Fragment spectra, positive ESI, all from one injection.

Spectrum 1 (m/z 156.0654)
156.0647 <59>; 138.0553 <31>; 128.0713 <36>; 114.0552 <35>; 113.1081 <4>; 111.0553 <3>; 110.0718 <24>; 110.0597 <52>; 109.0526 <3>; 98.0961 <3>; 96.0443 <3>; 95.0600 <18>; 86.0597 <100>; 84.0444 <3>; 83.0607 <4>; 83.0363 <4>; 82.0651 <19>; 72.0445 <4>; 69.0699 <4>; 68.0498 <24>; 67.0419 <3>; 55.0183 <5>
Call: Fragments with one fitting formula: 138.0553 C7H8NO2+, 114.0552 C5H8NO2+, 110.0597 C6H8NO+, 95.0600 C5H7N2+, 86.0597 C4H8NO+, 82.0651 C5H8N+, 68.0498 C4H6N+. Observed at 8.5 min.

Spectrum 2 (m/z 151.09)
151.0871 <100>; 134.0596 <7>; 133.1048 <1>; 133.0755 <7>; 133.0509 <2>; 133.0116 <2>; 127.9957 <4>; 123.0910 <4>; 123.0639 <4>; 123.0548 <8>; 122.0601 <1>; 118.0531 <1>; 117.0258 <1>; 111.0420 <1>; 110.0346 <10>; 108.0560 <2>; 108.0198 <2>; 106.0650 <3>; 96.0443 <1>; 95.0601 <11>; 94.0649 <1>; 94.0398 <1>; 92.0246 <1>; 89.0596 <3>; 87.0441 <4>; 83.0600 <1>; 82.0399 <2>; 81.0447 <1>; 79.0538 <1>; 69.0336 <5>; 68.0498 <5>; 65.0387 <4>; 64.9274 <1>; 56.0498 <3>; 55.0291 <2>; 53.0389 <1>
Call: Not annotated. Observed at 8.5 min.

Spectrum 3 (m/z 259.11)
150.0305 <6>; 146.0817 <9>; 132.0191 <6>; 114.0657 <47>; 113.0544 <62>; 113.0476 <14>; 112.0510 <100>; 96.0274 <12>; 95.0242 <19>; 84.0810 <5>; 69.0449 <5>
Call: Tentative composition C11H17N2O5+. The selected precursor is its M+2 isotope peak. Observed at 8.6 min.

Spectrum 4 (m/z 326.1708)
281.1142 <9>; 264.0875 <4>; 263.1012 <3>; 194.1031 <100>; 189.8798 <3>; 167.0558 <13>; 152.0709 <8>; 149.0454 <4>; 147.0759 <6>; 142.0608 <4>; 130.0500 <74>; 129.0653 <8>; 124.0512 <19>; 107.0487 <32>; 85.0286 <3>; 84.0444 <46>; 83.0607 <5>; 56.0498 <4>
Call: Fragments with one fitting formula: 152.0709 C8H10NO2+, 130.0500 C5H8NO3+, 107.0487 C7H7O+, 84.0444 C4H6NO+. Observed at 8.5 min.

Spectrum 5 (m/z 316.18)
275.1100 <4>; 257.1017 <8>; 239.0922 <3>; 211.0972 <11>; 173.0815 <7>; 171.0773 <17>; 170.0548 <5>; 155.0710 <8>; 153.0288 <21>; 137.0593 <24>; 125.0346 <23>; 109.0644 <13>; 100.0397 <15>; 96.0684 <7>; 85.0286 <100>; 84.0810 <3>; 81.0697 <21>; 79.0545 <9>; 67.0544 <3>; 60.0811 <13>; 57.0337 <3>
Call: Fragments with one fitting formula: 125.0346 C5H5N2O2+, 109.0644 C7H9O+, 100.0397 C4H6NO2+, 85.0286 C4H5O2+, 81.0697 C6H9+, 79.0545 C6H7+, 60.0811 C3H10N+. Observed at 8.5 min.

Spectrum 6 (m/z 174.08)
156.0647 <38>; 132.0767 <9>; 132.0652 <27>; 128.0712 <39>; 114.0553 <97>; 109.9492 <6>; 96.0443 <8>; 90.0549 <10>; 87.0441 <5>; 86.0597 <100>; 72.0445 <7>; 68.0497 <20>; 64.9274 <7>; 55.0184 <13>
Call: Fragments with one fitting formula: 68.0497 C4H6N+. Observed at 8.5 min.

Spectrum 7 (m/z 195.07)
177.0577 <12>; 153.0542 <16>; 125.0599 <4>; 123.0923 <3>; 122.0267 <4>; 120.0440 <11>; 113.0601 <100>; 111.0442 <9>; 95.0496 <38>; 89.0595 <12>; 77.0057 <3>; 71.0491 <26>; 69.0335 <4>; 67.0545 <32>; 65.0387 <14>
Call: Fragments with one fitting formula: 120.0440 C7H6NO+, 89.0595 C4H9O2+, 71.0491 C4H7O+, 67.0545 C5H7+, 65.0387 C5H5+. Observed at 8.5 min.

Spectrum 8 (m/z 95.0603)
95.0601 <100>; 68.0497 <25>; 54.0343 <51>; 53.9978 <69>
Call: Fragments with one fitting formula: 68.0497 C4H6N+. Observed at 8.5 min.

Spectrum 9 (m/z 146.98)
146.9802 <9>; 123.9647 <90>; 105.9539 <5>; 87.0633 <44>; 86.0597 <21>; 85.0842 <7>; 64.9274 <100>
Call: Likely inorganic or metal-containing ion. Observed at 8.5 min.

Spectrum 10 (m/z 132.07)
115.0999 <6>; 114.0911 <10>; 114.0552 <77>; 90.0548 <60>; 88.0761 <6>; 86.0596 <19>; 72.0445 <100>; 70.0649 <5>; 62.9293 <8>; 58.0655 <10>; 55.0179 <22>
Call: Fragments with one fitting formula: 58.0655 C3H8N+. Observed at 8.6 min.

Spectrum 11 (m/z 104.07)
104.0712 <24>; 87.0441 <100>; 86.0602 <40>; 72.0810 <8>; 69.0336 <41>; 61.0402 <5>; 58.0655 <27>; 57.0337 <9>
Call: Fragments with one fitting formula: 87.0441 C4H7O2+, 86.0602 C4H8NO+, 72.0810 C4H10N+, 58.0655 C3H8N+, 57.0337 C3H5O+. Observed at 8.5 min.

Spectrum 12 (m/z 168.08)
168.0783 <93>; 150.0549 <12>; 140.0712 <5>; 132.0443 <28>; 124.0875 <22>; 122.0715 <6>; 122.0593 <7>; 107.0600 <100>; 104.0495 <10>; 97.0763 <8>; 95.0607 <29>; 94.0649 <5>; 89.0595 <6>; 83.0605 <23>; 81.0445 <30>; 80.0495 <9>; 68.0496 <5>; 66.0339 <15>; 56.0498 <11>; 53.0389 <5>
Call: Fragments with one fitting formula: 104.0495 C7H6N+, 89.0595 C4H9O2+, 80.0495 C5H6N+, 68.0496 C4H6N+, 66.0339 C4H4N+. Observed at 8.5 min.

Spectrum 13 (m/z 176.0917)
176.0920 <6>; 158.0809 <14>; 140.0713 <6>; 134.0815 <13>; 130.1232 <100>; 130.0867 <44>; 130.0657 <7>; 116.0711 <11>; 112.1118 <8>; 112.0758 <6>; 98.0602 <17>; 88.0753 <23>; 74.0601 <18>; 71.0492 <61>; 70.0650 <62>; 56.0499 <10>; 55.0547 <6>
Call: Fragments with one fitting formula: 158.0809 C7H12NO3+, 134.0815 C5H12NO3+, 130.0867 C6H12NO2+, 112.0758 C6H10NO+, 98.0602 C5H8NO+, 88.0753 C4H10NO+, 74.0601 C3H8NO+, 71.0492 C4H7O+, 70.0650 C4H8N+, 56.0499 C3H6N+, 55.0547 C4H7+. Observed at 8.5 min.

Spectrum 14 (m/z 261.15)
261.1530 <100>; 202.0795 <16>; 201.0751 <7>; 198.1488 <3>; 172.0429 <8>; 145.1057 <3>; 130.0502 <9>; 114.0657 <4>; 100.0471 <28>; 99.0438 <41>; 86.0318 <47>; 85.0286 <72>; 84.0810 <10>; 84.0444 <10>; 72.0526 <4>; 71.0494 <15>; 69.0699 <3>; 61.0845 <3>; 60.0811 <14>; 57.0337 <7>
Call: Fragments with one fitting formula: 99.0438 C5H7O2+, 85.0286 C4H5O2+, 71.0494 C4H7O+, 60.0811 C3H10N+, 57.0337 C3H5O+. Observed at 8.5 min.

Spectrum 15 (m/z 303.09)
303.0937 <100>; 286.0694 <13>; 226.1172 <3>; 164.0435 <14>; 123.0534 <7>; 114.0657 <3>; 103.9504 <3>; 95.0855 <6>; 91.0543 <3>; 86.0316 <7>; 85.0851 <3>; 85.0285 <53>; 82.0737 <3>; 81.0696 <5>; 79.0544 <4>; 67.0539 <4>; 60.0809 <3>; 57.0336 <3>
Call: Fragments with one fitting formula: 95.0855 C7H11+, 91.0543 C7H7+, 85.0285 C4H5O2+, 81.0696 C6H9+, 79.0544 C6H7+, 67.0539 C5H7+, 60.0809 C3H10N+. Observed at 8.5 min.

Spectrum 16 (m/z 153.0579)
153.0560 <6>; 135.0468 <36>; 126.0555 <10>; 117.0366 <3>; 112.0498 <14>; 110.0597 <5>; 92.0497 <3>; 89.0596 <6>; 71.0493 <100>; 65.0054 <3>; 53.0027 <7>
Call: Fragments with one fitting formula: 89.0596 C4H9O2+. Observed at 8.5 min.

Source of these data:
Organism: Homo sapiens
Mass spectrometer: Q Exactive
Study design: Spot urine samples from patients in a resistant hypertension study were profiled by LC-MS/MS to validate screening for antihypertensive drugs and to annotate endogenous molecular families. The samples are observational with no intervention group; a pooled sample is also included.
Method: pHILIC, Q Exactive, positive mode MS/MS
Material: urine
Smoking: NonSmoker
Clinical group: resistant hypertension patients
Extract: chloroform/methanol/water (1:3:1)
Study: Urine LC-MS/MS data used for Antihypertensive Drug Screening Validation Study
